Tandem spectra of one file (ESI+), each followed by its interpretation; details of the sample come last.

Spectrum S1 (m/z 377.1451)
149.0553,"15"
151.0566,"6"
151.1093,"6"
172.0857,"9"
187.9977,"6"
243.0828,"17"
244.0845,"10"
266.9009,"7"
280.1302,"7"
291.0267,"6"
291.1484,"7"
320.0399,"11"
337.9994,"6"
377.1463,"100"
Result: Fragments: 244.0845 C16H10N3+, 149.0553 C4H9N2O4+. [M+H]+ of C17H20N4O6; best candidate, uncertain: Riboflavin, Cc1cc2nc3c(=O)[nH]c(=O)nc-3n(CC(O)C(O)C(O)CO)c2cc1C. Likely class: Pteridines and derivatives. Elutes at 2.4 min.
Structure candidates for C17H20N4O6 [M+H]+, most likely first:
Riboflavin, Cc1cc2nc3c(=O)[nH]c(=O)nc-3n(CC(O)C(O)C(O)CO)c2cc1C: 0.58
Cc1ccc2c(nc3c(=O)[nH]c(=O)nc-3n2CC(O)C(O)C(O)CO)c1C: 0.12
Cc1ccc2nc3c(=O)[nH]c(=O)nc-3n(CC(O)C(O)C(O)CO)c2c1C: 0.03
not listed: 0.27

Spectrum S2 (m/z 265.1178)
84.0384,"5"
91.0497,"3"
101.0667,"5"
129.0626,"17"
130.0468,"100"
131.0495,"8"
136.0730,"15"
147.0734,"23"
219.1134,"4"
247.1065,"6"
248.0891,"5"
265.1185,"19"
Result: Losses from the precursor: C5H7NO3 to 136.0730. Fragment formulas: 248.0891 C13H14NO4+, 247.1065 C13H15N2O3+, 219.1134 C12H15N2O2+. C13H16N2O4, seen as [M+H]+; assigned to Phenylacetylglutamine, NC(=O)CCC(NC(=O)Cc1ccccc1)C(=O)O. Much of the strong signal is not assigned to this ion. Elutes at 2.2 min.

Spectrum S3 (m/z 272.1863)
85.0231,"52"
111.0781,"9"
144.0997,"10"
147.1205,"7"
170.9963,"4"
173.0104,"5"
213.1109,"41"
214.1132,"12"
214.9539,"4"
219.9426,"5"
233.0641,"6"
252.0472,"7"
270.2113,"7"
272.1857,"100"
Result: Losses from the precursor: C3H9N to 213.1109. The ion is C14H26NO4+. A better scan would help confirm this. Elutes at 2.7 min.

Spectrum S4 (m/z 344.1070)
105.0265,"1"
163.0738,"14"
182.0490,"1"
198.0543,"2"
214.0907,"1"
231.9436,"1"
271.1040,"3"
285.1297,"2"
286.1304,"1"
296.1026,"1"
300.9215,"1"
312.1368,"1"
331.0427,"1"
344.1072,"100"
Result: Losses from the precursor: CH4S to 296.1026. [M+H-H2O]+ of C17H19N3O4S; best candidate, uncertain: 5-hydroxyomeprazole, COc1ccc2nc([S+]([O-])Cc3ncc(CO)c(OC)c3C)[nH]c2c1. A better scan would help confirm this. Elutes at 2.6 min.
Structure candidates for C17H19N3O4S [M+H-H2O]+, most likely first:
5-hydroxyomeprazole, COc1ccc2nc([S+]([O-])Cc3ncc(CO)c(OC)c3C)[nH]c2c1: 0.54
COc1ccc2nc([S+]([O-])Cc3c(C)c(OC)c(C)c[n+]3[O-])[nH]c2c1: 0.03
not listed: 0.43

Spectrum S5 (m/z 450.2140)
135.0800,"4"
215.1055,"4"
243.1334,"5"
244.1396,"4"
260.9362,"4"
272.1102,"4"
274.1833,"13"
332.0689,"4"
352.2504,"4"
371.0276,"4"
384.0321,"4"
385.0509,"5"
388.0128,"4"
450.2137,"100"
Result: Losses from the precursor: C6H8O6 to 274.1833. Tentative composition C23H32NO8+. A better scan would help confirm this. Elutes at 2.3 min.

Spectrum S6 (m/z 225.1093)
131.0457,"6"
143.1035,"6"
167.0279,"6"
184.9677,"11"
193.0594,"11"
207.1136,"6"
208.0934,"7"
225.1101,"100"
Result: Tentative composition C12H17O4+. A better scan would help confirm this. Elutes at 2.5 min.

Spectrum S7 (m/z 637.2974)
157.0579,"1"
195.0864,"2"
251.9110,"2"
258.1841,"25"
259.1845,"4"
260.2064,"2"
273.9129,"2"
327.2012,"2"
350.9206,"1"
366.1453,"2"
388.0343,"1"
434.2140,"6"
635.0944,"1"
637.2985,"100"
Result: Losses from the precursor: C8H13NO5 to 434.2140. C31H45N2O12+; most likely C31H44N2O12 as [M+H]+. No structure assigned. Likely class: Morphinans. A better scan would help confirm this. Elutes at 2.2 min.

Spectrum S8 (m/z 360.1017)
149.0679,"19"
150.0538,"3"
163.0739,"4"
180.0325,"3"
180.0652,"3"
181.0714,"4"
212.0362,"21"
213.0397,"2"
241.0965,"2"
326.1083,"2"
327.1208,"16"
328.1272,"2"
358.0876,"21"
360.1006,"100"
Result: Fragment formulas: 212.0362 C9H10NO3S+, 163.0739 C10H11O2+, 150.0538 C8H8NO2+. [M+H]+ of C17H17N3O4S; best candidate, uncertain: Omeprazole sulfide 5-carboxylic acid, COc1ccc2nc(SCc3ncc(C(=O)O)c(OC)c3C)[nH]c2c1. Likely class: Benzimidazoles. Elutes at 2.6 min.
Structure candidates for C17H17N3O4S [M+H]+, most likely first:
Omeprazole sulfide 5-carboxylic acid, COc1ccc2nc(SCc3ncc(C(=O)O)c(OC)c3C)[nH]c2c1: 0.63
COC(=O)c1cnc(CSc2nc3ccc(OC)cc3[nH]2)cc1OC (in silico): 0.05
COC(=O)c1c[nH]c(CSc2nc3ccc(OC)cc3[nH]2)c(C)c1=O (in silico): 0.03
not listed: 0.29

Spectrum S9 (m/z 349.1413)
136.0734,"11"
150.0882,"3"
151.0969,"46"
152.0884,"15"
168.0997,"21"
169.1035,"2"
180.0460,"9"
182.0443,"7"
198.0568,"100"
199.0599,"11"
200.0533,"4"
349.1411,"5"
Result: Tentative composition C20H22NaO4+. This ion alone may not settle the call. Much of the strong signal is not assigned to this ion. Elutes at 2.8 min.

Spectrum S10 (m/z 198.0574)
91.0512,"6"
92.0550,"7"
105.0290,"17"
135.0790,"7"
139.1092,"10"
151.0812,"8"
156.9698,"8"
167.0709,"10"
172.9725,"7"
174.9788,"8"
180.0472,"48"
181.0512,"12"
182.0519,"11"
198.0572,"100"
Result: Losses from the precursor: H2O to 180.0472. The ion is C9H12NO2S+. A better scan would help confirm this. Elutes at 2.8 min.

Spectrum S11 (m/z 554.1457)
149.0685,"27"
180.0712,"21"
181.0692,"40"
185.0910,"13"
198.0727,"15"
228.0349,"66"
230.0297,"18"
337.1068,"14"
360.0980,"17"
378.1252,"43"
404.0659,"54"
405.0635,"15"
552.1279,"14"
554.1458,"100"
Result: C23H28N3O11S+; most likely C23H27N3O11S as [M+H]+. No structure assigned. Likely class: Benzimidazoles. A better scan would help confirm this. Elutes at 2.7 min.

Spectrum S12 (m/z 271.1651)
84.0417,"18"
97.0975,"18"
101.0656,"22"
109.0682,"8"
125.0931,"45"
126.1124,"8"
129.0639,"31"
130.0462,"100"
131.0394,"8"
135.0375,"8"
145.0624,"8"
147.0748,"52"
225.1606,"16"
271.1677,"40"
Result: Losses from the precursor: CH2O2 to 225.1606. The ion is C13H23N2O4+. A better scan would help confirm this. Elutes at 2.8 min.

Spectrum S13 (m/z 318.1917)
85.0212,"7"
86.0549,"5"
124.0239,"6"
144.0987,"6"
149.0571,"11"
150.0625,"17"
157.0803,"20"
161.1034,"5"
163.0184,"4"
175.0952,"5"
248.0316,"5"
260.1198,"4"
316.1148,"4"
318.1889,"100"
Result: Tentative composition C15H28NO6+. A better scan would help confirm this. Elutes at 2.3 min.

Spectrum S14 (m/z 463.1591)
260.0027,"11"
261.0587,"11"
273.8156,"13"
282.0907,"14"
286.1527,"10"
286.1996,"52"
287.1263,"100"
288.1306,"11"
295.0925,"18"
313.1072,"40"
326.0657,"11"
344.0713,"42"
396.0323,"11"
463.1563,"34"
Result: Losses from the precursor: C6H8O6 to 287.1263. Tentative composition C21H28NaO10+. A better scan would help confirm this. Elutes at 2.7 min.

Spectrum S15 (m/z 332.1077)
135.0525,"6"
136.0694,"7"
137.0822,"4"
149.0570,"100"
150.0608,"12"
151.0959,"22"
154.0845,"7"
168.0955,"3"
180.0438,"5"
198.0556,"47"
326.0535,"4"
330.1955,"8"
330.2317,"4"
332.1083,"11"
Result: Main product ions: 154.0845 C8H12NO2+, 136.0694 C3H10N3O3+. Tentative composition C16H18N3O3S+. Elutes at 2.4 min.
Structure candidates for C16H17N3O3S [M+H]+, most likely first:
COc1c(C)cnc(CS(=O)c2nc3ccc(O)cc3[nH]2)c1C: 0.46
not listed: 0.54

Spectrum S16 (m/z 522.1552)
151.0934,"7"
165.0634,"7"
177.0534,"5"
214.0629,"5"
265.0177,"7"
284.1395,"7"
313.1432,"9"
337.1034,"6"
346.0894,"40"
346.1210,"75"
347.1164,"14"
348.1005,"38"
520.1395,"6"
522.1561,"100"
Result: Losses from the precursor: C6H8O6 to 346.1210. C23H28N3O9S+; most likely C23H27N3O9S as [M+H]+. No structure assigned. Likely class: Organooxygen compounds. A better scan would help confirm this. Elutes at 2.3 min.

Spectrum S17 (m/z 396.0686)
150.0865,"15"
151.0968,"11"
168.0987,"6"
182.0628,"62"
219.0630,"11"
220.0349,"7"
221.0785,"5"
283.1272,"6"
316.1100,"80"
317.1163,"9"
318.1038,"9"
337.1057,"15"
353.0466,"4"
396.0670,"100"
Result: Losses from the precursor: SO3 to 316.1100. C16H18N3O5S2+; most likely C16H17N3O5S2 as [M+H]+. No structure assigned. A better scan would help confirm this. Elutes at 2.5 min.
Structure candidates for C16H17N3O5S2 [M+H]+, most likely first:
COc1c(C)cnc(CSc2nc3ccc(OS(=O)(=O)O)cc3[nH]2)c1C (in silico): 0.13
not listed: 0.87

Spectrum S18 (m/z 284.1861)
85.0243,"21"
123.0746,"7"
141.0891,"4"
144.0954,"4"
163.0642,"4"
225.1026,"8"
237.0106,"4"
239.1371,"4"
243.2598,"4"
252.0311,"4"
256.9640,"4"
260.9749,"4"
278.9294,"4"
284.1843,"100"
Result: Tentative composition C15H26NO4+. A better scan would help confirm this. Elutes at 2.7 min.

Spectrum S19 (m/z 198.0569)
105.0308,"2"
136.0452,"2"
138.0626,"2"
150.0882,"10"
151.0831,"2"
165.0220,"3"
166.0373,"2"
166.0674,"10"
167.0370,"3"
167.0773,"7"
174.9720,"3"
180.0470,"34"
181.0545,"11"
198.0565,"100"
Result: Losses from the precursor: H2O to 180.0470. Tentative composition C9H12NO2S+. Elutes at 2.7 min.

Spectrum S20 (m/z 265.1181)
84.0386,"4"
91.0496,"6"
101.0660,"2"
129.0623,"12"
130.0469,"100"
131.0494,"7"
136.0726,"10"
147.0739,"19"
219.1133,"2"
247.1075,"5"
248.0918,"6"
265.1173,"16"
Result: C13H16N2O4, seen as [M+H]+; assigned to Phenylacetylglutamine, NC(=O)CCC(NC(=O)Cc1ccccc1)C(=O)O. Much of the strong signal is not assigned to this ion. Elutes at 2.2 min.

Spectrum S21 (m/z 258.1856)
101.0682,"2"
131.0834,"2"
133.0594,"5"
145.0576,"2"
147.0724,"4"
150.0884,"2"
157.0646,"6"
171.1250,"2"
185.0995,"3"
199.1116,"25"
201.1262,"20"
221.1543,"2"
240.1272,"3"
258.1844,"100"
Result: Losses from the precursor: C3H9N to 199.1116. The ion is C17H24NO+. A better scan would help confirm this. Elutes at 2.6 min.

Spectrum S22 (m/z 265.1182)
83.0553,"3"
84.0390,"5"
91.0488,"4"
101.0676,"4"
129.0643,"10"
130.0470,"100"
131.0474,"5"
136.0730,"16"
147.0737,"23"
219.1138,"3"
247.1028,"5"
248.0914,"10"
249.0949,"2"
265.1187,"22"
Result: Peaks explained: 248.0914 C13H14NO4+, 131.0474 C9H7O+, 129.0643 C5H9N2O2+, 91.0488 C2H7N2O2+. C13H16N2O4, seen as [M+H]+; assigned to Phenylacetylglutamine, NC(=O)CCC(NC(=O)Cc1ccccc1)C(=O)O. Much of the strong signal is not assigned to this ion. Elutes at 2.2 min.

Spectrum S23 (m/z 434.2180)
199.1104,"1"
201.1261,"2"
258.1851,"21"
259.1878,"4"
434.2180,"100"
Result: Losses from the precursor: C6H8O6 to 258.1851. Fragments: 258.1851 C17H24NO+, 201.1261 C14H17O+, 199.1104 C14H15O+. Tentatively dextrorphan O-glucuronide, CN1CCC23CCCCC2C1Cc1ccc(OC2OC(C(=O)O)C(O)C(O)C2O)cc13 or a related isomer (C23H31NO7, [M+H]+). Likely class: Morphinans. Elutes at 2.2 min.
Structure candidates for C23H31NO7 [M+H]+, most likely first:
dextrorphan O-glucuronide, CN1CCC23CCCCC2C1Cc1ccc(OC2OC(C(=O)O)C(O)C(O)C2O)cc13: 0.68
C[N+]1(C2OC(C(=O)[O-])C(O)C(O)C2O)CCC23CCCCC2C1Cc1ccc(O)cc13 (in silico): 0.03
not listed: 0.29

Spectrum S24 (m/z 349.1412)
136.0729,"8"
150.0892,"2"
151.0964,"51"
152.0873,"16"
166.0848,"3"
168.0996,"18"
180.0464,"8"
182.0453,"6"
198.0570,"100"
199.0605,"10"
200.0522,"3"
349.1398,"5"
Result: Tentative composition C20H22NaO4+. This ion alone may not settle the call. Much of the strong signal is not assigned to this ion. Elutes at 2.8 min.

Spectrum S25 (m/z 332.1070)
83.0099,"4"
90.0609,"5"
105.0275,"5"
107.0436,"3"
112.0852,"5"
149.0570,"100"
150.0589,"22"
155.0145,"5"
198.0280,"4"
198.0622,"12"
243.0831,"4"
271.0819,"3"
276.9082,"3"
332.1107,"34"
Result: [M+H]+ of C16H17N3O3S; best candidate, uncertain: COc1c(C)cnc(CS(=O)c2nc3ccc(O)cc3[nH]2)c1C. A better scan would help confirm this. Elutes at 2.3 min.
Structure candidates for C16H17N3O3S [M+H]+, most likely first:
COc1c(C)cnc(CS(=O)c2nc3ccc(O)cc3[nH]2)c1C: 0.67
not listed: 0.33

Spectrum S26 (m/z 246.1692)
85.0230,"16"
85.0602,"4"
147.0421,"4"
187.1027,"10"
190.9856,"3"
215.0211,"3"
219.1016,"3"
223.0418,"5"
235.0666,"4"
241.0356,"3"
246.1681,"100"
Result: The ion is C12H24NO4+. A better scan would help confirm this. Elutes at 2.1 min.

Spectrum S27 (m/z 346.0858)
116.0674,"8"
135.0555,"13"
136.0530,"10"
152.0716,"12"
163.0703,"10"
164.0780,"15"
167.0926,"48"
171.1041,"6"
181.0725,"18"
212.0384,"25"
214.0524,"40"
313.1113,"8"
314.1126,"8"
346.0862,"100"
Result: The ion is C16H16N3O4S+. A better scan would help confirm this. Elutes at 2.2 min.

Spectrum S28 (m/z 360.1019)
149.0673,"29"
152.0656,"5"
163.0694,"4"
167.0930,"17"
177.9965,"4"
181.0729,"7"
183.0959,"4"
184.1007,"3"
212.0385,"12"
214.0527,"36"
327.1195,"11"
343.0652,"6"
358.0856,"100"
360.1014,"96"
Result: Peaks explained: 214.0527 C9H12NO3S+, 212.0385 C9H10NO3S+. C17H18N3O4S+; most likely C17H17N3O4S as [M+H]+. No structure assigned. Elutes at 2.6 min.

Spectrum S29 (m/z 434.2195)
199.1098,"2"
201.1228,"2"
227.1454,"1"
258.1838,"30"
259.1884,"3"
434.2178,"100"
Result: Losses from the precursor: C6H8O6 to 258.1838. Fragment formulas: 258.1838 C17H24NO+, 199.1098 C14H15O+. Tentatively dextrorphan O-glucuronide, CN1CCC23CCCCC2C1Cc1ccc(OC2OC(C(=O)O)C(O)C(O)C2O)cc13 or a related isomer (C23H31NO7, [M+H]+). Likely class: Morphinans. Elutes at 2.2 min.
Structure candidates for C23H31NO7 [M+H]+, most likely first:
dextrorphan O-glucuronide, CN1CCC23CCCCC2C1Cc1ccc(OC2OC(C(=O)O)C(O)C(O)C2O)cc13: 0.68
C[N+]1(C2OC(C(=O)[O-])C(O)C(O)C2O)CCC23CCCCC2C1Cc1ccc(O)cc13 (in silico): 0.03
not listed: 0.29

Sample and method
Species: Homo sapiens
MS platform: maXis
Material: urine
Clinical group: healthy
Data set: DrugMetabolism
Keywords: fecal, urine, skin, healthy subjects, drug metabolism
